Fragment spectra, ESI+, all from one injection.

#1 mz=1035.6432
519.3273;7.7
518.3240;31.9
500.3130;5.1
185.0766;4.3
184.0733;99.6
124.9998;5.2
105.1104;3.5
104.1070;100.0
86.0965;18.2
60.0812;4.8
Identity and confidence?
Likely the lipid LPC 18:3 (C26H48NO7P, [2M+H]+). This ion alone may not settle the call. Elutes at 4.9 min.
Peak assignments: 184.0733: C5H15NO4P+ | 124.9998: C2H6O4P+ | 104.1070: C5H14NO+ | 86.0965: C5H12N+ | 60.0812: C3H10N+

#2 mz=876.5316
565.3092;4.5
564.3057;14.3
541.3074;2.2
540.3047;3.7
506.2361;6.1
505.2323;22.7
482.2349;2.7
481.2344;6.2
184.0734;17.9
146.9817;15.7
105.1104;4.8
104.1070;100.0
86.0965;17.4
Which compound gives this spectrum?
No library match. No formula scored well. By mass alone: 104.1070 C5H14NO+, 86.0965 C5H12N+. Elutes at 4.9 min.

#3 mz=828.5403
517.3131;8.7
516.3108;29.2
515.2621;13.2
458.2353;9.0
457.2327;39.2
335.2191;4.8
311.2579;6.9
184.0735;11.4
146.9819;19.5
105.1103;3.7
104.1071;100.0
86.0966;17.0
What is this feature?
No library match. No formula scored well. By mass alone: 104.1071 C5H14NO+, 86.0966 C5H12N+. Elutes at 4.9 min.

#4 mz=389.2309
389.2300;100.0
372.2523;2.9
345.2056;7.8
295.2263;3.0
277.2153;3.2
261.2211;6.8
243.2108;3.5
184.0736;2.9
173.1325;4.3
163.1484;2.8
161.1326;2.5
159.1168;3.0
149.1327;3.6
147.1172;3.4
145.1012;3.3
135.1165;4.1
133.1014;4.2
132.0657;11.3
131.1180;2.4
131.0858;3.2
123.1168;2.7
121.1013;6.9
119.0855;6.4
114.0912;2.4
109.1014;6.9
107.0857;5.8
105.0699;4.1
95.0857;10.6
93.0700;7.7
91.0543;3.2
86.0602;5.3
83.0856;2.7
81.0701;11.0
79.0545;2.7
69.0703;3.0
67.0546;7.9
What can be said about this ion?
Ion formula probably C23H33O5+. This scan alone may not settle the call. Elutes at 4.9 min.
Peak assignments: 389.2300: C23H33O5+ precursor | 345.2056: C21H29O4+ loss of C2H4O | 277.2153: C18H29O2+ | 261.2211: C18H29O+ | 243.2108: C18H27+ | 184.0736: C9H12O4+• | 173.1325: C13H17+ | 163.1484: C12H19+ | 161.1326: C12H17+ | 159.1168: C12H15+ | 149.1327: C11H17+ | 147.1172: C11H15+ | 145.1012: C11H13+ | 135.1165: C10H15+ | 133.1014: C10H13+ | 131.0858: C10H11+ | 123.1168: C9H15+ | 121.1013: C9H13+ | 119.0855: C9H11+ | 109.1014: C8H13+ | 107.0857: C8H11+ | 105.0699: C8H9+ | 95.0857: C7H11+ | 93.0700: C7H9+ | 91.0543: C7H7+ | 83.0856: C6H11+ | 81.0701: C6H9+ | 79.0545: C6H7+ | 69.0703: C5H9+ | 67.0546: C5H7+

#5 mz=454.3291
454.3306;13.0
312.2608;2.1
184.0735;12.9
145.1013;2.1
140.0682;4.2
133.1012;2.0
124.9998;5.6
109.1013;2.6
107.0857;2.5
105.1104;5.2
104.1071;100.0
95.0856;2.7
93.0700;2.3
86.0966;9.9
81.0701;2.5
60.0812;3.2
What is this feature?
Likely the lipid LPC O-14:0 (C22H48NO6P, [M+H]+). Elutes at 4.9 min.
Peak assignments: 454.3306: C22H49NO6P+ precursor | 184.0735: C5H15NO4P+ | 124.9998: C2H6O4P+ | 104.1071: C5H14NO+ | 86.0966: C5H12N+

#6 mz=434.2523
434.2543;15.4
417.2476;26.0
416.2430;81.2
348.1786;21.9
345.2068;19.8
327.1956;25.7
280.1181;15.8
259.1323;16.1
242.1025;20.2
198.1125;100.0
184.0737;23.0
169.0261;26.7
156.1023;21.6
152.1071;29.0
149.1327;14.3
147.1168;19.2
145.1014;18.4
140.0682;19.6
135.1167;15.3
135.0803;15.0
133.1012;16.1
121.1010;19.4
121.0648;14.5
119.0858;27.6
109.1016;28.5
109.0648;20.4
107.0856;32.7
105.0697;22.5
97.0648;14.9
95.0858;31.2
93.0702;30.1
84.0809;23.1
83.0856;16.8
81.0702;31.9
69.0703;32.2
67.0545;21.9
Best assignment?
C24H36NO6+; most likely C24H35NO6 as [M+H]+. No structure assigned. Elutes at 4.9 min.
Peak assignments: 434.2543: C24H36NO6+ precursor | 416.2430: C24H34NO5+ loss of H2O | 348.1786: C19H26NO5+ loss of C5H10O | 345.2068: C21H29O4+ loss of C3H7NO2 | 327.1956: C21H27O3+ | 280.1181: C14H18NO5+ | 259.1323: C16H19O3+ | 242.1025: C11H16NO5+ | 198.1125: C10H16NO3+ | 184.0737: C9H12O4+• | 156.1023: C8H14NO2+ | 152.1071: C9H14NO+ | 149.1327: C11H17+ | 147.1168: C11H15+ | 145.1014: C11H13+ | 135.1167: C10H15+ | 135.0803: C9H11O+ | 133.1012: C10H13+ | 121.1010: C9H13+ | 121.0648: C8H9O+ | 119.0858: C9H11+ | 109.1016: C8H13+ | 109.0648: C7H9O+ | 107.0856: C8H11+ | 105.0697: C8H9+ | 97.0648: C6H9O+ | 95.0858: C7H11+ | 93.0702: C7H9+ | 84.0809: C5H10N+ | 83.0856: C6H11+ | 81.0702: C6H9+ | 69.0703: C5H9+ | 67.0545: C5H7+

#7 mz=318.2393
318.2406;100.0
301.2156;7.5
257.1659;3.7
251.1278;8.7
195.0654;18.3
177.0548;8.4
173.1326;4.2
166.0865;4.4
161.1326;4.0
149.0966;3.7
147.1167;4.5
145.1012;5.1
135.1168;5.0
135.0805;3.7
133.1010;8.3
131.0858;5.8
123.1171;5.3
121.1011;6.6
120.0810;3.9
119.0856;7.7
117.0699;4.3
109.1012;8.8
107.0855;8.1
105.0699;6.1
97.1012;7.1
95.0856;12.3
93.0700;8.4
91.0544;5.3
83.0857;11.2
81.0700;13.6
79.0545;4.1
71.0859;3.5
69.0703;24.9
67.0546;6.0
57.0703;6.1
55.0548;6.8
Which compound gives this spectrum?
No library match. No formula scored well. By mass alone: 135.1168 C10H15+, 123.1171 C9H15+, 121.1011 C9H13+, 117.0699 C9H9+, 109.1012 C8H13+, 107.0855 C8H11+, 105.0699 C8H9+, 97.1012 C7H13+, 95.0856 C7H11+, 93.0700 C7H9+, 91.0544 C7H7+, 83.0857 C6H11+, 81.0700 C6H9+, 79.0545 C6H7+, 71.0859 C5H11+, 69.0703 C5H9+, 67.0546 C5H7+, 57.0703 C4H9+, 55.0548 C4H7+. Elutes at 5.0 min.

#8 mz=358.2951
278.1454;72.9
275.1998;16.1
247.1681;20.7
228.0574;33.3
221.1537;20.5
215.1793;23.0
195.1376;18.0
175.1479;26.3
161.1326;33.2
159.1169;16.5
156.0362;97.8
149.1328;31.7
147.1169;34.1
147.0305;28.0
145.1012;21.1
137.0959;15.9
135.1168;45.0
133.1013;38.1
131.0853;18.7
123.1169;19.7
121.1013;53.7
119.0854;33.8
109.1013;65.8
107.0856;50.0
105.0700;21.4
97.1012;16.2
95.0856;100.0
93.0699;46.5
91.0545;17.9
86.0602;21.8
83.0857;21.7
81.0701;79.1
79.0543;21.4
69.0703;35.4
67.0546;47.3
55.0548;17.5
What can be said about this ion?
The ion is C20H40NO4+. This scan alone may not settle the call. Elutes at 5.0 min.
Peak assignments: 195.1376: C12H19O2+ | 175.1479: C13H19+ | 161.1326: C12H17+ | 159.1169: C12H15+ | 149.1328: C11H17+ | 147.1169: C11H15+ | 145.1012: C11H13+ | 137.0959: C9H13O+ | 135.1168: C10H15+ | 133.1013: C10H13+ | 131.0853: C10H11+ | 123.1169: C9H15+ | 121.1013: C9H13+ | 119.0854: C9H11+ | 109.1013: C8H13+ | 107.0856: C8H11+ | 105.0700: C8H9+ | 97.1012: C7H13+ | 95.0856: C7H11+ | 93.0699: C7H9+ | 91.0545: C7H7+ | 83.0857: C6H11+ | 81.0701: C6H9+ | 79.0543: C6H7+ | 69.0703: C5H9+ | 67.0546: C5H7+ | 55.0548: C4H7+

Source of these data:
Sample origin: Mus musculus
Acquired on: Q Exactive
Study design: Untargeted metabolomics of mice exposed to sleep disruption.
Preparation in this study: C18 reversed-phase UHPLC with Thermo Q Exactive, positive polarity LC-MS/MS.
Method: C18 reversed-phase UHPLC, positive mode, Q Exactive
Treatment: sleep disruption (group not specified)
Strain: C57BL/6N
Project: ONR MouseStudy
Tags: Sleep disruption
